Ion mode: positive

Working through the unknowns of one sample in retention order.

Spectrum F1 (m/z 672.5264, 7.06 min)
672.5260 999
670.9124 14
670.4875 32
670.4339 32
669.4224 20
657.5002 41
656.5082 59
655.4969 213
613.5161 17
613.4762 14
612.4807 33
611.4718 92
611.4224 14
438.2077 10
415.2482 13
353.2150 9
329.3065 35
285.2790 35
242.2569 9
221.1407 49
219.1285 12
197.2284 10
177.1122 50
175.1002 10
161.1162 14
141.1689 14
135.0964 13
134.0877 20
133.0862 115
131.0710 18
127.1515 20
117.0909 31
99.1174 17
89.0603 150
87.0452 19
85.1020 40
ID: Ion formula C34H74NO11+; adduct and structure open. Class: Organooxygen compounds. (p = 0.95).
Peak formulas, by exact mass: 85.1020 C6H13+ | 89.0603 C4H9O2+ | 99.1174 C7H15+ | 117.0909 C6H13O2+ | 131.0710 C6H11O3+ | 133.0862 C6H13O3+ | 177.1122 C8H17O4+ | 221.1407 C13H19NO2+• | 285.2790 C18H37O2+ | 611.4718 C32H67O10+ (loss of C2H7NO) | 672.5260 C34H74NO11+ precursor

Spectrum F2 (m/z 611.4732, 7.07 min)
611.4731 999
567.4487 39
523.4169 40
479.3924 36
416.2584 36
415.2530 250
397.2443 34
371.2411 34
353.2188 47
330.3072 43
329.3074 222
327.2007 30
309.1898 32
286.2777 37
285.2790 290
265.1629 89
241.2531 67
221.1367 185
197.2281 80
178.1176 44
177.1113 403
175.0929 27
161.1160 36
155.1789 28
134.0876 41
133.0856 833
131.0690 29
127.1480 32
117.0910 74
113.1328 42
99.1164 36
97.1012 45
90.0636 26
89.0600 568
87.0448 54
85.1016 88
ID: Likely CCCCCCCCCCCCCCOCCOCCOCCOCCOCCOCCOCCOCCOCCO or a close isomer (C32H66O10, [M+H]+). Class: Organooxygen compounds. (p = 0.72).
Structure candidates for C32H66O10 [M+H]+, most likely first: CCCCCCCCCCCCCCOCCOCCOCCOCCOCCOCCOCCOCCOCCO, p=0.72 | not listed, p=0.28
Peak formulas, by exact mass: 85.1016 C6H13+ | 87.0448 C4H7O2+ | 89.0600 C4H9O2+ | 97.1012 C7H13+ | 99.1164 C7H15+ | 113.1328 C8H17+ | 117.0910 C6H13O2+ | 133.0856 C6H13O3+ | 177.1113 C8H17O4+ | 241.2531 C16H33O+ | 285.2790 C18H37O2+ | 397.2443 C18H37O9+ | 415.2530 C18H39O10+ | 611.4731 C32H67O10+ precursor

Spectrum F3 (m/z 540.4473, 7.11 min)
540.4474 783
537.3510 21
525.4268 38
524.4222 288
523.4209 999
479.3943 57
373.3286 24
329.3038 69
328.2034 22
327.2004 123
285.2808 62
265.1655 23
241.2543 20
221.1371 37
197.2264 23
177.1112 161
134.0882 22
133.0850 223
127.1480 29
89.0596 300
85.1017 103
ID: Ion formula probably C28H62NO8+. This scan alone may not settle the call. (p = 0.73).
Structure candidates for C28H58O8 [M+NH4]+, most likely first: CCCCCCCCCCCCCCOCCOCCOCCOCCOCCOCCOCCO, p=0.24 | not listed, p=0.76
Peak formulas, by exact mass: 85.1017 C6H13+ | 327.2004 C14H31O8+ | 479.3943 C26H55O7+ (loss of C2H7NO) | 523.4209 C28H59O8+ (loss of NH3) | 540.4474 C28H62NO8+ precursor

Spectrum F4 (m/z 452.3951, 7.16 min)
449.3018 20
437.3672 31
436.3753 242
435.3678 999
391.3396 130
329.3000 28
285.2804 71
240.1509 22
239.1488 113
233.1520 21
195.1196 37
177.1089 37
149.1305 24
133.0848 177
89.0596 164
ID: Ion formula probably C24H54NO6+. This scan alone may not settle the call. (p = 0.72).
Structure candidates for C24H50O6 [M+NH4]+, most likely first: CCCCCCCCCCCCCCOCCOCCOCCOCCOCCO, p=0.25 | not listed, p=0.75
Peak formulas, by exact mass: 239.1488 C10H23O6+ | 435.3678 C24H51O6+ (loss of NH3)

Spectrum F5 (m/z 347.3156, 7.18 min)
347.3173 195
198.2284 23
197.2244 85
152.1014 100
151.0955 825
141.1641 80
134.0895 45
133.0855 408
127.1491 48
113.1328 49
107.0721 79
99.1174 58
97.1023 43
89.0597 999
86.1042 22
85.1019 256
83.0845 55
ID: C20H43O4+; most likely C20H42O4 as [M+H]+. No structure assigned. This scan alone may not settle the call. (p = 0.78).
Structure candidates for C20H42O4 [M+H]+, most likely first: 2-[2-(2-tetradecoxyethoxy)ethoxy]ethanol, CCCCCCCCCCCCCCOCCOCCOCCO, p=0.35 | 1-[2-[2-(2-hexoxyethoxy)ethoxy]ethoxy]octane, CCCCCCCCOCCOCCOCCOCCCCCC, p=0.03 | not listed, p=0.62
Peak formulas, by exact mass: 85.1019 C6H13+ | 99.1174 C7H15+ | 113.1328 C8H17+ | 127.1491 C9H19+ | 141.1641 C10H21+ | 347.3173 C20H43O4+ precursor

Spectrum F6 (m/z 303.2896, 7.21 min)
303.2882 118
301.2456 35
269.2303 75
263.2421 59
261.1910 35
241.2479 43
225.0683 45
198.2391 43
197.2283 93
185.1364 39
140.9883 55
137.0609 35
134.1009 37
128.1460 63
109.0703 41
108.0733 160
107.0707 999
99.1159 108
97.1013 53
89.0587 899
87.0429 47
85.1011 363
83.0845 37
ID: Ion formula probably C18H39O3+. This scan alone may not settle the call. (p = 0.77).
Structure candidates for C18H38O3 [M+H]+, most likely first: 2-(2-tetradecoxyethoxy)ethanol, CCCCCCCCCCCCCCOCCOCCO, p=0.10 | 2-methoxy-3-tetradecoxypropan-1-ol, CCCCCCCCCCCCCCOCC(CO)OC, p=0.06 | 2-(2-tetradecan-4-yloxyethoxy)ethanol, CCCCCCCCCCC(CCC)OCCOCCO, p=0.05 | 2-(2-tetradecan-7-yloxyethoxy)ethanol, CCCCCCCC(CCCCCC)OCCOCCO, p=0.03 | 2-[2-(8-ethyldodecan-6-yloxy)ethoxy]ethanol, CCCCCC(CC(CC)CCCC)OCCOCCO, p=0.03 | not listed, p=0.73
Peak formulas, by exact mass: 85.1011 C6H13+ | 97.1013 C7H13+ | 99.1159 C7H15+ | 107.0707 C4H11O3+ | 303.2882 C18H39O3+ precursor

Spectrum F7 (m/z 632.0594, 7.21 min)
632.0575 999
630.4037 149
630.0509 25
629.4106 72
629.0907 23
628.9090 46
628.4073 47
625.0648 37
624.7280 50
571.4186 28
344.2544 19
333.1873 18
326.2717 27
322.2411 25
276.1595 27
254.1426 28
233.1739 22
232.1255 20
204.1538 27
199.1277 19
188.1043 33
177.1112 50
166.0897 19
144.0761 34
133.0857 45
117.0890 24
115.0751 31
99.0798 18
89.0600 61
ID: Low-mass fragments fit 133.0857 C6H13O3+, 115.0751 C6H11O2+, 89.0600 C4H9O2+. Commonly read as 133.0857 (polyethylene glycol unit), 89.0600 (polyethylene glycol unit), though other structures fit.

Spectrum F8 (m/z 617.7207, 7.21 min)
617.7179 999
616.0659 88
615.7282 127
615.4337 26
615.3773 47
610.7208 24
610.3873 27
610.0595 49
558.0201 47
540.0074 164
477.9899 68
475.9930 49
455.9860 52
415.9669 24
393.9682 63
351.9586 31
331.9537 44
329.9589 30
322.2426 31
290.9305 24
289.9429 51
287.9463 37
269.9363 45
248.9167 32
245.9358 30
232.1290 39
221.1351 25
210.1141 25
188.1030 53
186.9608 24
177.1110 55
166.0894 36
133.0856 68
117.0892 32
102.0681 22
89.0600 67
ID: Reads as inorganic or metal-containing ion. This scan alone may not settle the call. (p = 0.78)

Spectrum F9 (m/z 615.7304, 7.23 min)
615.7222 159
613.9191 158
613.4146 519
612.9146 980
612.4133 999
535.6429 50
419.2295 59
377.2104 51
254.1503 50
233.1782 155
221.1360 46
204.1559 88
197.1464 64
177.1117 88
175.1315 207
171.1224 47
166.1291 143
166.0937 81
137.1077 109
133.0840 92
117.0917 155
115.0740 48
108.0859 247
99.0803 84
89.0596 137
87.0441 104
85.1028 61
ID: Low-mass fragments fit 137.1077 C8H13N2+, 99.0803 C6H11O+, 89.0596 C4H9O2+, 87.0441 C4H7O2+.

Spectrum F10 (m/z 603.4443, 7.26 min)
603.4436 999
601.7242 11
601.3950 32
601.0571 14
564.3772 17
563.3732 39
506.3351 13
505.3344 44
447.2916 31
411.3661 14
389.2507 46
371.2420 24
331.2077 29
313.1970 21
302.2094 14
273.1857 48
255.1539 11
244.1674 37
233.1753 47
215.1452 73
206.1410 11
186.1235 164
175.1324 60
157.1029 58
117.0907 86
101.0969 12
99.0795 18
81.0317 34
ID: Ion formula probably C31H64NaO9+.

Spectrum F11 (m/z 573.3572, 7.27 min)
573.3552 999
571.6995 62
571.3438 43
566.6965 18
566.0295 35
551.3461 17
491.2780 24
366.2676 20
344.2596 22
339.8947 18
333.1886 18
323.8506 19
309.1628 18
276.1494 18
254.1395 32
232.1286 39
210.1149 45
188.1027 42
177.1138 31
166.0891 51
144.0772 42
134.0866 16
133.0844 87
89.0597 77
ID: Low-mass fragments fit 144.0772 C5H10N3O2+, 89.0597 C4H9O2+. Commonly read as 89.0597 (polyethylene glycol unit), though other structures fit.

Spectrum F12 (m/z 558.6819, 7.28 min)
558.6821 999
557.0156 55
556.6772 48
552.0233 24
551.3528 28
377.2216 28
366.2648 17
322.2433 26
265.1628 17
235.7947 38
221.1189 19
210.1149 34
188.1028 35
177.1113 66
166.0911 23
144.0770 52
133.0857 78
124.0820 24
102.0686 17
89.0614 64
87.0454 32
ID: Low-mass fragments fit 144.0770 C5H10N3O2+, 133.0857 C6H13O3+. Commonly read as 133.0857 (polyethylene glycol unit), though other structures fit.

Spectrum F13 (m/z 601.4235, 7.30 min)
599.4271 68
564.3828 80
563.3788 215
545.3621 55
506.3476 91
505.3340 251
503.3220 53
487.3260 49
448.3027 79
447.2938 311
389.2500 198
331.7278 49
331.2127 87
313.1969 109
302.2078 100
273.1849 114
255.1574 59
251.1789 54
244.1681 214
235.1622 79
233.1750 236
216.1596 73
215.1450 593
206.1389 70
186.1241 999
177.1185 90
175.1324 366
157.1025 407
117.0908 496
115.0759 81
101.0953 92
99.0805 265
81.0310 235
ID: Low-mass fragments fit 117.0908 C6H13O2+, 99.0805 C6H11O+.

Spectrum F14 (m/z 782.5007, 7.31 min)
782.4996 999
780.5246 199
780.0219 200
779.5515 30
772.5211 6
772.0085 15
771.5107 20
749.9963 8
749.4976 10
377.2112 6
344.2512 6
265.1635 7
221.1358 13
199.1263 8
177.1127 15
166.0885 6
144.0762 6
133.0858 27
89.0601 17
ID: Low-mass fragments fit 133.0858 C6H13O3+, 89.0601 C4H9O2+.

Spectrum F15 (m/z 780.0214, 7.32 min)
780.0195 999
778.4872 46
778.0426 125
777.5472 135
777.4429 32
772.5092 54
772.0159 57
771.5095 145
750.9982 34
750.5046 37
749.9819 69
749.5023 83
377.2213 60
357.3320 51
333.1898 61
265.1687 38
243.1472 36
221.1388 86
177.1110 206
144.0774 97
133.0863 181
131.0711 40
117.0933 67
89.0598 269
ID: Low-mass fragments fit 133.0863 C6H13O3+, 89.0598 C4H9O2+. Commonly read as 133.0863 (polyethylene glycol unit), 89.0598 (polyethylene glycol unit), though other structures fit.

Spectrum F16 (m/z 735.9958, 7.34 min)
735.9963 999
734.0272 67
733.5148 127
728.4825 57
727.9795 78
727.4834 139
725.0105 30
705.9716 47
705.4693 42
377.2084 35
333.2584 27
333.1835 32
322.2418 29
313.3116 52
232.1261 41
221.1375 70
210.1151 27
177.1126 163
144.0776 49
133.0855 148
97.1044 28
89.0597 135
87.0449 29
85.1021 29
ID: Low-mass fragments fit 133.0855 C6H13O3+, 89.0597 C4H9O2+. Commonly read as 133.0855 (polyethylene glycol unit), 89.0597 (polyethylene glycol unit), though other structures fit.
